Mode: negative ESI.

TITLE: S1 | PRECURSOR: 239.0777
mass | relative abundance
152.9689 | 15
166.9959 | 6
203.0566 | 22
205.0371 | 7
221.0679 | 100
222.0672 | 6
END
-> Ion formula C8H15O8-; adduct and structure open. This scan alone may not settle the call. tR 13.7 min.

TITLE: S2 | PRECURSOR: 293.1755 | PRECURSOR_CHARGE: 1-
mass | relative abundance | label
188.9353 | 6 | 
192.1134 | 4 | 
193.1228 | 4 | 
206.9494 | 5 | 
220.1458 | 43 | 
221.1547 | 100 | C14H21O2- (C3H4O2 lost)
222.1581 | 8 | 
236.1048 | 61 | C13H16O4-•
237.1066 | 4 | 
238.1158 | 4 | 
END
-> Ion formula C17H25O4-; adduct and structure open. This scan alone may not settle the call. (p = 0.97). tR 13.7 min.

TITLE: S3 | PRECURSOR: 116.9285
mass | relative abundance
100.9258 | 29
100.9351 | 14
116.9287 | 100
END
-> Likely inorganic or metal-containing ion. This scan alone may not settle the call. (p = 0.78). tR 13.7 min.

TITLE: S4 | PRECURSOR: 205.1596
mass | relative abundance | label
189.1282 | 8 | C13H17O- (CH4 lost)
203.2905 | 5 | 
205.1599 | 100 | C14H21O- precursor
END
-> C14H21O-; most likely C14H22O as [M-H]-. No structure assigned. This scan alone may not settle the call. (p = 0.88). tR 14.6 min.
Possible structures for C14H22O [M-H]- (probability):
- 2,4-di-tert-Butylphenol, CC(C)(C)c1ccc(O)c(C(C)(C)C)c1: 8%
- 2,5-Di-tert-butylphenol, CC(C)(C)c1ccc(C(C)(C)C)c(O)c1: 4%
- 2,6-Di-tert-butylphenol, CC(C)(C)c1cccc(C(C)(C)C)c1O: 3%
- other: 85%

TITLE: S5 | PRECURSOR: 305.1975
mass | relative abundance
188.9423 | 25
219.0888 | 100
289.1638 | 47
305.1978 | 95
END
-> Tentative composition C15H29O6-. This scan alone may not settle the call. tR 14.4 min.

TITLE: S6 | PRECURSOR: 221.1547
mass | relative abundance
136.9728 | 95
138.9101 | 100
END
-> Tentative composition C14H21O2-. This scan alone may not settle the call. Much of the strong signal is not assigned to this ion. tR 13.8 min.

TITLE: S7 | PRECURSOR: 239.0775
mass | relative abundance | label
157.9428 | 10 | 
221.0667 | 100 | C8H13O7- (H2O lost)
222.0678 | 25 | 
END
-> C8H15O8-; most likely C8H16O8 as [M-H]-. No structure assigned. (p = 0.77). tR 13.6 min.

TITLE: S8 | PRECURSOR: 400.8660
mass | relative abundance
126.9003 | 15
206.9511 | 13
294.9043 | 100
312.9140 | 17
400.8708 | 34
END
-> Likely inorganic or metal-containing ion. (p = 0.80). tR 12.2 min.

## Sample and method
Sample origin: Asparagopsis taxiformis
Acquired on: Bruker timsTOF
Preparation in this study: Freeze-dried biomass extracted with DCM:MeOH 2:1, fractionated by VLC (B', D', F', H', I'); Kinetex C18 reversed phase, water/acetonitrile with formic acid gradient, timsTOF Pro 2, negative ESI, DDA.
Study design: Seasonal survey of the red alga Asparagopsis taxiformis at Mediterranean sites, linking metabolite profiles to season and seawater temperature. Extracts of gametophytes were separated into crude and vacuum liquid chromatography fractions and profiled by LC-MS/MS.
Sampling year: 2021
Material: gametophyte thalli
Time: Summer
Sample metadata: sample source: sample
Title: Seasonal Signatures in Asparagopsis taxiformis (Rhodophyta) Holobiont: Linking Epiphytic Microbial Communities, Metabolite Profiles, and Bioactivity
